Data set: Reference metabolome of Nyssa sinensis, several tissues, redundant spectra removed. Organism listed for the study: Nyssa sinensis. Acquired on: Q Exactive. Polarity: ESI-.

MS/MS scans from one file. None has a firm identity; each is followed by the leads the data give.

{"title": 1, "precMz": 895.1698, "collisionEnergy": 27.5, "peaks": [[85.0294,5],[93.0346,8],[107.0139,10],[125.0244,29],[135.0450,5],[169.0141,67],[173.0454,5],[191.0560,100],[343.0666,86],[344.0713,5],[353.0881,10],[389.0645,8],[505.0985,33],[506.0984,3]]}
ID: Low-mass fragments fit 125.0244 C6H5O3-, 93.0346 C6H5O-. No confident formula. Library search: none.

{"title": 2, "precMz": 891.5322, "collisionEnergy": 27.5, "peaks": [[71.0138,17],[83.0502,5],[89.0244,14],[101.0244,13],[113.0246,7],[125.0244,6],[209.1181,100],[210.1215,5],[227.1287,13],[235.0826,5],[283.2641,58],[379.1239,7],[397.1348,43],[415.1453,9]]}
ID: Low-mass fragments fit 125.0244 C6H5O3-, 113.0246 C5H5O3-, 101.0244 C4H5O3-, 89.0244 C3H5O3-, 83.0502 C5H7O-, 71.0138 C3H3O2-. No confident formula. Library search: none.

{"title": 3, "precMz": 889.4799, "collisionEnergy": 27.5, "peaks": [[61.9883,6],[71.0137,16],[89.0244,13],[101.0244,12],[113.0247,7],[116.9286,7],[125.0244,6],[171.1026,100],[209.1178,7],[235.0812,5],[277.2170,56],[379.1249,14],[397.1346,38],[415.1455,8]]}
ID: Ion formula probably C44H73O18-.
Annotated peaks: 415.1455: C15H27O13- | 397.1346: C15H25O12- | 379.1249: C15H23O11- | 277.2170: C18H29O2- | 209.1178: C12H17O3- | 171.1026: C9H15O3- | 125.0244: C6H5O3- | 113.0247: C5H5O3- | 101.0244: C4H5O3- | 89.0244: C3H5O3- | 71.0137: C3H3O2-

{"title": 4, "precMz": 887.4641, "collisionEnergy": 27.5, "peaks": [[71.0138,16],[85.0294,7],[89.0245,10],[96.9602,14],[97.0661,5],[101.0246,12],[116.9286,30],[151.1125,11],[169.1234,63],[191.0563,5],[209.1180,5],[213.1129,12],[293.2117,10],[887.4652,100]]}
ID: Ion formula probably C44H71O18-.
Annotated peaks: 887.4652: precursor | 293.2117: C18H29O3- | 213.1129: C11H17O4- | 209.1180: C12H17O3- | 191.0563: C7H11O6- | 169.1234: C10H17O2- | 151.1125: C10H15O- | 101.0246: C4H5O3- | 97.0661: C6H9O- | 89.0245: C3H5O3- | 85.0294: C4H5O2- | 71.0138: C3H3O2-

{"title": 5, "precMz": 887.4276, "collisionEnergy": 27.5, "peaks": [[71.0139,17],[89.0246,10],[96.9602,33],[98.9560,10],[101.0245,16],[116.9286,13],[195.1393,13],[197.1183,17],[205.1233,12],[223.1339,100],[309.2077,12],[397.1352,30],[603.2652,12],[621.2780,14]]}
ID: Ion formula probably C43H67O19-.
Annotated peaks: 621.2780: C28H45O15- | 603.2652: C28H43O14- | 397.1352: C15H25O12- | 309.2077: C18H29O4- | 223.1339: C13H19O3- | 205.1233: C13H17O2- | 197.1183: C11H17O3- | 195.1393: C12H19O2- | 101.0245: C4H5O3- | 89.0246: C3H5O3- | 71.0139: C3H3O2-

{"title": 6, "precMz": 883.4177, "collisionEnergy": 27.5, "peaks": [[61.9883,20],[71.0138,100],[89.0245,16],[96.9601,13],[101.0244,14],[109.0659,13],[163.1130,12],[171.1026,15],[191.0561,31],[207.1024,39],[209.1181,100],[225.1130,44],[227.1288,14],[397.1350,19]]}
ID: Low-mass fragments fit 163.1130 C11H15O-, 109.0659 C7H9O-, 101.0244 C4H5O3-, 89.0245 C3H5O3-, 71.0138 C3H3O2-. No confident formula. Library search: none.

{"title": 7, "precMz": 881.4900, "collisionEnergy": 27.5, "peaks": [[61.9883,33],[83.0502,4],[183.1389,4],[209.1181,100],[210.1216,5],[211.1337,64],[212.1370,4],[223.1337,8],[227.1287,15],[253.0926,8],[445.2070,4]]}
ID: Ion formula probably C46H73O16-.
Annotated peaks: 253.0926: C9H17O8- | 227.1287: C12H19O4- | 223.1337: C13H19O3- | 211.1337: C12H19O3- | 209.1181: C12H17O3- | 83.0502: C5H7O-

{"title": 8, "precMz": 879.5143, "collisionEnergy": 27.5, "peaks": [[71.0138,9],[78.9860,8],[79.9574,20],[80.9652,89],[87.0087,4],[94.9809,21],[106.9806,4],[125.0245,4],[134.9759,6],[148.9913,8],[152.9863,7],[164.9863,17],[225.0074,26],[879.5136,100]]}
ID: Ion formula probably C44H79O15S-.
Annotated peaks: 879.5136: precursor | 225.0074: C6H9O7S- | 164.9863: C4H5O5S- | 152.9863: C3H5O5S- | 148.9913: C4H5O4S- | 134.9759: C3H3O4S- | 125.0245: C6H5O3- | 106.9806: C2H3O3S- | 94.9809: CH3O3S- | 87.0087: C3H3O3- | 80.9652: HO3S- | 78.9860: CH3O2S- | 71.0138: C3H3O2-

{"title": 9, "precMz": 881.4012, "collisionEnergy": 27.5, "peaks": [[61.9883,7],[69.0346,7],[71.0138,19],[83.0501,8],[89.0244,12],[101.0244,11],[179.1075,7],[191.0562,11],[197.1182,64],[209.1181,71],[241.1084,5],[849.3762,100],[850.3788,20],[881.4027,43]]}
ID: Precursor loses CH4O to 849.3762. Low-mass fragments fit 101.0244 C4H5O3-, 89.0244 C3H5O3-, 83.0501 C5H7O-, 71.0138 C3H3O2-, 69.0346 C4H5O-. No confident formula. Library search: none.

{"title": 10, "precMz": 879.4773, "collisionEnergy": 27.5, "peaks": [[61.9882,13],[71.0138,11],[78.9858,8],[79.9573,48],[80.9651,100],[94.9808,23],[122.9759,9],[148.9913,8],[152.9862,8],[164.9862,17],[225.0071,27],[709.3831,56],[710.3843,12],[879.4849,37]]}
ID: Ion formula probably C43H75O16S-.
Annotated peaks: 879.4849: precursor | 709.3831: C34H61O13S- | 225.0071: C6H9O7S- | 164.9862: C4H5O5S- | 152.9862: C3H5O5S- | 148.9913: C4H5O4S- | 122.9759: C2H3O4S- | 94.9808: CH3O3S- | 80.9651: HO3S- | 78.9858: CH3O2S- | 71.0138: C3H3O2-

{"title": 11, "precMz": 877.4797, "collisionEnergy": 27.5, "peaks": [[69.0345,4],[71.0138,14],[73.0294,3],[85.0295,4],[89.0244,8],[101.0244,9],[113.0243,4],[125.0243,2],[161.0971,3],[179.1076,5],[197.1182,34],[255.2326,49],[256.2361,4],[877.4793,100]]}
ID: Ion formula probably C43H73O18-.
Annotated peaks: 877.4793: precursor | 255.2326: C16H31O2- | 197.1182: C11H17O3- | 179.1076: C11H15O2- | 161.0971: C11H13O- | 125.0243: C6H5O3- | 113.0243: C5H5O3- | 101.0244: C4H5O3- | 89.0244: C3H5O3- | 85.0295: C4H5O2- | 73.0294: C3H5O2- | 71.0138: C3H3O2- | 69.0345: C4H5O-

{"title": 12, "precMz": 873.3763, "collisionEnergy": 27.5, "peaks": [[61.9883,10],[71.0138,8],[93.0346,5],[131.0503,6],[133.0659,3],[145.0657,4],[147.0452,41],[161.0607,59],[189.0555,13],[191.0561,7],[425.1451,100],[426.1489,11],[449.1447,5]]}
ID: Low-mass fragments fit 93.0346 C6H5O-, 71.0138 C3H3O2-. No confident formula. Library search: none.

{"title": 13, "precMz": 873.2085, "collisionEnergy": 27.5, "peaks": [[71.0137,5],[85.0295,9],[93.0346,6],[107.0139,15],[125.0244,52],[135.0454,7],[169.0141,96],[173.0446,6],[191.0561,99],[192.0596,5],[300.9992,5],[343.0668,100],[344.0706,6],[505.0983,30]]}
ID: Ion formula probably C40H41O22-.
Annotated peaks: 505.0983: C23H21O13- | 343.0668: C14H15O10- | 191.0561: C7H11O6- | 169.0141: C7H5O5- | 135.0454: C8H7O2- | 125.0244: C6H5O3- | 93.0346: C6H5O- | 85.0295: C4H5O2- | 71.0137: C3H3O2-

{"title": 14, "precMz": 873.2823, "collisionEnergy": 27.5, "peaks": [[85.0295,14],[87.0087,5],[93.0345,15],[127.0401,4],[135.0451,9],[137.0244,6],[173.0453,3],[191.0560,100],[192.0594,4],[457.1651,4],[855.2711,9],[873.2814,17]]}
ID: Likely formula C42H50O20 ([M-H]-, ion C42H49O20-).
Annotated peaks: 873.2814: precursor | 855.2711: C42H47O19- (H2O lost) | 457.1651: C28H25O6- | 191.0560: C7H11O6- | 137.0244: C7H5O3- | 135.0451: C8H7O2- | 93.0345: C6H5O- | 87.0087: C3H3O3- | 85.0295: C4H5O2-

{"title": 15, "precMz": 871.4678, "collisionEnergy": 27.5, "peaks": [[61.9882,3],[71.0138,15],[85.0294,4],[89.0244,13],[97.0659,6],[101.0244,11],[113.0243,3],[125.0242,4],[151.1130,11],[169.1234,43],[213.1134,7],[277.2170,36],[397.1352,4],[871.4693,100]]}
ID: Low-mass fragments fit 151.1130 C10H15O-, 113.0243 C5H5O3-, 101.0244 C4H5O3-, 97.0659 C6H9O-, 89.0244 C3H5O3-, 85.0294 C4H5O2-, 71.0138 C3H3O2-. No confident formula. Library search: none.

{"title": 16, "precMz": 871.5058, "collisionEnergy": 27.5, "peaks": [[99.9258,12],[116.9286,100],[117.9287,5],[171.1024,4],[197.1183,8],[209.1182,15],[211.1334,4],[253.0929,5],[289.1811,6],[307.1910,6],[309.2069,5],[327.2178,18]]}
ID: The ion is C45H75O16-. Much of the strong signal is not assigned to this ion.

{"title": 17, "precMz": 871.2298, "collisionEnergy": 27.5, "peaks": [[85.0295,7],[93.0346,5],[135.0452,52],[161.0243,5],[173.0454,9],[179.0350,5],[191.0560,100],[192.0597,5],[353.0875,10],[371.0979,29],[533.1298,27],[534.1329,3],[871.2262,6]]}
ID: Low-mass fragments fit 93.0346 C6H5O-, 85.0295 C4H5O2-. No confident formula. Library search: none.

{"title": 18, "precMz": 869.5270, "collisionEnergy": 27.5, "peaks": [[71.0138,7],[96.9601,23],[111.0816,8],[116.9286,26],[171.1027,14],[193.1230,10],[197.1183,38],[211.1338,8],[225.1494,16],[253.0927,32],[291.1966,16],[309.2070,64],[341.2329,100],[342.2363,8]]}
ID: Low-mass fragments fit 171.1027 C9H15O3-, 111.0816 C7H11O-, 71.0138 C3H3O2-. No confident formula. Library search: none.

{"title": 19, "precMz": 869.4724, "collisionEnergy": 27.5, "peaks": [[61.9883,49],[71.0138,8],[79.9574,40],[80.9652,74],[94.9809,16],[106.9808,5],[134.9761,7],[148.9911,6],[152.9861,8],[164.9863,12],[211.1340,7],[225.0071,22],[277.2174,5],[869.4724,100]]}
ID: Low-mass fragments fit 71.0138 C3H3O2-. No confident formula. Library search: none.

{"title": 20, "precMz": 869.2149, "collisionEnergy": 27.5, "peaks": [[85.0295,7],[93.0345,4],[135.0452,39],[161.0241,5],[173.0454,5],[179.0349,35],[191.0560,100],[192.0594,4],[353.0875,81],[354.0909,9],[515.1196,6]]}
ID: Ion formula probably C41H41O21-.
Annotated peaks: 515.1196: C25H23O12- | 353.0875: C16H17O9- | 191.0560: C7H11O6- | 179.0349: C9H7O4- | 173.0454: C7H9O5- | 161.0241: C9H5O3- | 135.0452: C8H7O2- | 93.0345: C6H5O- | 85.0295: C4H5O2-

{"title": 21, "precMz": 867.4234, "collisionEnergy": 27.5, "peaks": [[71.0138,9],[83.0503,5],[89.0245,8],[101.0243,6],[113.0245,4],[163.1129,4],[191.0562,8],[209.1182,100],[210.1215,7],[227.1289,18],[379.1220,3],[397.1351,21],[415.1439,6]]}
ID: Low-mass fragments fit 101.0243 C4H5O3-, 89.0245 C3H5O3-, 83.0503 C5H7O-, 71.0138 C3H3O2-. No confident formula. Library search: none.

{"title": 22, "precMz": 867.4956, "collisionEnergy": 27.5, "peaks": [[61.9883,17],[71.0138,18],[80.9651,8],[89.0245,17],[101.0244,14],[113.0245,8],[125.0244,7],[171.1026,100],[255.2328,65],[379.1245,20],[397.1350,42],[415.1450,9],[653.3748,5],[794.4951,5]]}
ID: Ion formula probably C42H75O18-.
Annotated peaks: 653.3748: C31H57O14- | 415.1450: C15H27O13- | 397.1350: C15H25O12- | 379.1245: C15H23O11- | 255.2328: C16H31O2- | 171.1026: C9H15O3- | 125.0244: C6H5O3- | 113.0245: C5H5O3- | 101.0244: C4H5O3- | 89.0245: C3H5O3- | 71.0138: C3H3O2-

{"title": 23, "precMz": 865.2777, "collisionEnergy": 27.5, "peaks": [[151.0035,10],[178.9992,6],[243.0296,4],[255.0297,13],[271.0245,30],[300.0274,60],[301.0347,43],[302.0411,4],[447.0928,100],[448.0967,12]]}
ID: Ion formula probably C40H49O21-.
Annotated peaks: 447.0928: C21H19O11- | 300.0274: C15H8O7-• | 243.0296: C13H7O5-

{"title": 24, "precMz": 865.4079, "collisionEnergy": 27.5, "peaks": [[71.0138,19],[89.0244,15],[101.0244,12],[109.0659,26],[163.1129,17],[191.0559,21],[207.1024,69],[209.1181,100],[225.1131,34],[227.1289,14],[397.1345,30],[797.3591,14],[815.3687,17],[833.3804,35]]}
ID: Low-mass fragments fit 163.1129 C11H15O-, 109.0659 C7H9O-, 101.0244 C4H5O3-, 89.0244 C3H5O3-, 71.0138 C3H3O2-. No confident formula. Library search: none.

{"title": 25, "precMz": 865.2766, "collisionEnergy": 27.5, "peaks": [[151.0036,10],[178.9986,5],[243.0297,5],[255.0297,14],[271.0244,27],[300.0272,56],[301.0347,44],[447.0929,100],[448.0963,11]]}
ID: Ion formula probably C40H49O21-.
Annotated peaks: 447.0929: C21H19O11- | 300.0272: C15H8O7-• | 243.0297: C13H7O5-

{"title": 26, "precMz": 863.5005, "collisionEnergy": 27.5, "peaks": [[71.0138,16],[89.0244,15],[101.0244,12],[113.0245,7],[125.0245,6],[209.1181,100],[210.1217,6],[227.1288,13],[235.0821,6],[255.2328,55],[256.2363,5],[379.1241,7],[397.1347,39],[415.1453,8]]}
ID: Ion formula probably C43H75O17-.
Annotated peaks: 415.1453: C15H27O13- | 397.1347: C15H25O12- | 379.1241: C15H23O11- | 255.2328: C16H31O2- | 235.0821: C9H15O7- | 227.1288: C12H19O4- | 209.1181: C12H17O3- | 125.0245: C6H5O3- | 113.0245: C5H5O3- | 101.0244: C4H5O3- | 89.0244: C3H5O3- | 71.0138: C3H3O2-

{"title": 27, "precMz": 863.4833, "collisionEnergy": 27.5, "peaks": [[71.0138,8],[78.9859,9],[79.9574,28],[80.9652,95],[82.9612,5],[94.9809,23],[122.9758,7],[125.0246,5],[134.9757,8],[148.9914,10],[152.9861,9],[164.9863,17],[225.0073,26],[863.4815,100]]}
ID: Low-mass fragments fit 125.0246 C6H5O3-, 71.0138 C3H3O2-. No confident formula. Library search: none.

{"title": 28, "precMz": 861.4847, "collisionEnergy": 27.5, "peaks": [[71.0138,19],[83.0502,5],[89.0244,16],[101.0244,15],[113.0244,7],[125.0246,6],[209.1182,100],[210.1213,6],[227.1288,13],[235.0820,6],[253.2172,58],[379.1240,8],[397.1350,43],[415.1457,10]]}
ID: Low-mass fragments fit 125.0246 C6H5O3-, 113.0244 C5H5O3-, 101.0244 C4H5O3-, 89.0244 C3H5O3-, 83.0502 C5H7O-, 71.0138 C3H3O2-. No confident formula. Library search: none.

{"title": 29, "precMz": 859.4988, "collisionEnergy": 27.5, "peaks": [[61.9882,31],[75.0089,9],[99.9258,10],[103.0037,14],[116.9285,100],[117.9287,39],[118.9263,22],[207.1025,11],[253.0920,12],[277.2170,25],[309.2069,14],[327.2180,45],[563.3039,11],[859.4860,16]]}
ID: Low-mass fragments fit 103.0037 C3H3O4-, 75.0089 C2H3O3-. No confident formula. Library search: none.
